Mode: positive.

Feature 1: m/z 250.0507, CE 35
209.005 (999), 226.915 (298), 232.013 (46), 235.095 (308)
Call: Reads as inorganic or metal-containing ion. A better scan would help confirm this. Confidence 0.78. Eluted at 9.1 min.

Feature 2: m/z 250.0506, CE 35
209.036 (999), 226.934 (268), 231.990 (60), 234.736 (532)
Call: Reads as inorganic or metal-containing ion. A better scan would help confirm this. Confidence 0.78. Eluted at 9.1 min.

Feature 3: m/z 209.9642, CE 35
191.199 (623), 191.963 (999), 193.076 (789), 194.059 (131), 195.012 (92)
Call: Reads as inorganic or metal-containing ion. A better scan would help confirm this. Confidence 0.78. Eluted at 9.1 min.

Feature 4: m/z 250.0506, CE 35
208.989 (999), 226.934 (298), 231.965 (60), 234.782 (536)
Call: Reads as inorganic or metal-containing ion. A better scan would help confirm this. Confidence 0.78. Eluted at 9.2 min.

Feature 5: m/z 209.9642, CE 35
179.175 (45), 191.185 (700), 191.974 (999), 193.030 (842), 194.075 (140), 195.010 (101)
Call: Reads as inorganic or metal-containing ion. A better scan would help confirm this. Confidence 0.78. Eluted at 9.2 min.

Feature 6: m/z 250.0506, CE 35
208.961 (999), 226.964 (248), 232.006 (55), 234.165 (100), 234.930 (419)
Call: Reads as inorganic or metal-containing ion. A better scan would help confirm this. Confidence 0.78. Eluted at 9.2 min.

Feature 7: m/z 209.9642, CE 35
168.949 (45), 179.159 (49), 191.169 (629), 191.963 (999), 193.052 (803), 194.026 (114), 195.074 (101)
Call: Reads as inorganic or metal-containing ion. A better scan would help confirm this. Confidence 0.78. Eluted at 9.2 min.

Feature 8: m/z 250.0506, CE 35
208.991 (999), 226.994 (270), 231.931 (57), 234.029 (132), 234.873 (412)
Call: Reads as inorganic or metal-containing ion. A better scan would help confirm this. Confidence 0.78. Eluted at 9.3 min.

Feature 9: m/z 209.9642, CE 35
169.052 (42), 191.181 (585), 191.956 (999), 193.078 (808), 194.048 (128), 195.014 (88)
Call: Reads as inorganic or metal-containing ion. A better scan would help confirm this. Confidence 0.78. Eluted at 9.3 min.

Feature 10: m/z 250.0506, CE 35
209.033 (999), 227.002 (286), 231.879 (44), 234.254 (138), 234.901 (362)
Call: Reads as inorganic or metal-containing ion. A better scan would help confirm this. Confidence 0.78. Eluted at 9.3 min.

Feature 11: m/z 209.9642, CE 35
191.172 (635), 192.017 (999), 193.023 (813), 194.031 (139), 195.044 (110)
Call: Reads as inorganic or metal-containing ion. A better scan would help confirm this. Confidence 0.78. Eluted at 9.3 min.

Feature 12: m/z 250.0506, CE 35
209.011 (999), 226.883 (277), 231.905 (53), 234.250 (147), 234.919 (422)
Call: Reads as inorganic or metal-containing ion. A better scan would help confirm this. Confidence 0.78. Eluted at 9.3 min.

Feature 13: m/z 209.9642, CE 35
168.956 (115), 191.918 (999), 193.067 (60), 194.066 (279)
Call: Reads as inorganic or metal-containing ion. A better scan would help confirm this. Confidence 0.78. Eluted at 9.4 min.

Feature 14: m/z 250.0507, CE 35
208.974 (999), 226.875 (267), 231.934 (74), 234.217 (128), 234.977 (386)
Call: Reads as inorganic or metal-containing ion. Confidence 0.80. Eluted at 9.4 min.

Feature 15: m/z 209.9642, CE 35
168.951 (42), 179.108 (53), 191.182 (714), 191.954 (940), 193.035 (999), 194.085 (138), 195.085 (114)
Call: Reads as inorganic or metal-containing ion. A better scan would help confirm this. Confidence 0.78. Eluted at 9.4 min.

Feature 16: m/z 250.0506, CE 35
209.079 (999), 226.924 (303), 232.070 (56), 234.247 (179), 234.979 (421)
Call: Reads as inorganic or metal-containing ion. A better scan would help confirm this. Confidence 0.78. Eluted at 9.4 min.

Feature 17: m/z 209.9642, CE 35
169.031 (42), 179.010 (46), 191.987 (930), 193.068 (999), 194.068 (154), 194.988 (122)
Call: Reads as inorganic or metal-containing ion. A better scan would help confirm this. Confidence 0.78. Eluted at 9.4 min.

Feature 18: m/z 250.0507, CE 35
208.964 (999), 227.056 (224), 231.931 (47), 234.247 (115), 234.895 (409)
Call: Reads as inorganic or metal-containing ion. A better scan would help confirm this. Confidence 0.78. Eluted at 9.5 min.

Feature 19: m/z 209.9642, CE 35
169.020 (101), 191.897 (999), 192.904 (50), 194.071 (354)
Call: Reads as inorganic or metal-containing ion. A better scan would help confirm this. Confidence 0.78. Eluted at 9.5 min.

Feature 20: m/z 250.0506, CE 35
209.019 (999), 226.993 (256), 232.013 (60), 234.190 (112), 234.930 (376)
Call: Reads as inorganic or metal-containing ion. A better scan would help confirm this. Confidence 0.78. Eluted at 9.5 min.

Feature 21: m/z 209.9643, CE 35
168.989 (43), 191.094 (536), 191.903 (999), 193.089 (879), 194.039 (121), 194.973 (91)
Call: Reads as inorganic or metal-containing ion. A better scan would help confirm this. Confidence 0.78. Eluted at 9.5 min.

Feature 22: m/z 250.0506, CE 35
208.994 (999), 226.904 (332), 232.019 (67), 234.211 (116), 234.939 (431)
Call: Reads as inorganic or metal-containing ion. A better scan would help confirm this. Confidence 0.78. Eluted at 9.6 min.

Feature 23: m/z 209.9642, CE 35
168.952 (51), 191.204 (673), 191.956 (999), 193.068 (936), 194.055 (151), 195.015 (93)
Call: Reads as inorganic or metal-containing ion. A better scan would help confirm this. Confidence 0.78. Eluted at 9.6 min.

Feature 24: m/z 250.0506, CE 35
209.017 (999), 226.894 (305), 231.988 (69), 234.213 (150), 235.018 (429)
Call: Reads as inorganic or metal-containing ion. A better scan would help confirm this. Confidence 0.78. Eluted at 9.6 min.

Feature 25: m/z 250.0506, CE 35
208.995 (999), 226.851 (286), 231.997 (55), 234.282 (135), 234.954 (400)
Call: Reads as inorganic or metal-containing ion. A better scan would help confirm this. Confidence 0.78. Eluted at 9.7 min.

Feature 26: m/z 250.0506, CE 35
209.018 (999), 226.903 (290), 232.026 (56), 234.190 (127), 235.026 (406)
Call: Reads as inorganic or metal-containing ion. A better scan would help confirm this. Confidence 0.78. Eluted at 9.7 min.

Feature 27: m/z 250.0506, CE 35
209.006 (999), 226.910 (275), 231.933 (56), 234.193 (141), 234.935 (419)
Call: Reads as inorganic or metal-containing ion. A better scan would help confirm this. Confidence 0.78. Eluted at 9.8 min.

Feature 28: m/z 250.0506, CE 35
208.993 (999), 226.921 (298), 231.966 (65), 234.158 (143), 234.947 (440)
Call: Reads as inorganic or metal-containing ion. A better scan would help confirm this. Confidence 0.78. Eluted at 9.8 min.

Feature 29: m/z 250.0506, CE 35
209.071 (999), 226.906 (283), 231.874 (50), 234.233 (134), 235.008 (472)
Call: Reads as inorganic or metal-containing ion. A better scan would help confirm this. Confidence 0.78. Eluted at 9.9 min.

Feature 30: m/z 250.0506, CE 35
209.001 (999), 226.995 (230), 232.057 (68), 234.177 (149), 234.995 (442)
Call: Reads as inorganic or metal-containing ion. A better scan would help confirm this. Confidence 0.78. Eluted at 9.9 min.

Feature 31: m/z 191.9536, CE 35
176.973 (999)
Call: Reads as inorganic or metal-containing ion. Confidence 0.65. Eluted at 9.9 min.

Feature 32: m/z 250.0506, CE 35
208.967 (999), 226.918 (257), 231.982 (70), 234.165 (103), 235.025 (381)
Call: Reads as inorganic or metal-containing ion. A better scan would help confirm this. Confidence 0.78. Eluted at 10.0 min.

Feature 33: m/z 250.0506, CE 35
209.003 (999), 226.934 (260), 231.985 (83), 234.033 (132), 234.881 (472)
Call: Reads as inorganic or metal-containing ion. A better scan would help confirm this. Confidence 0.78. Eluted at 10.0 min.

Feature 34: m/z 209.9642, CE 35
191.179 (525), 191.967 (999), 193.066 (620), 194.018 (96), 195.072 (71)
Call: Reads as inorganic or metal-containing ion. A better scan would help confirm this. Confidence 0.78. Eluted at 10.0 min.

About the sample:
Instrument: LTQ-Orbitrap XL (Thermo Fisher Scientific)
Run details: blank injection
Project: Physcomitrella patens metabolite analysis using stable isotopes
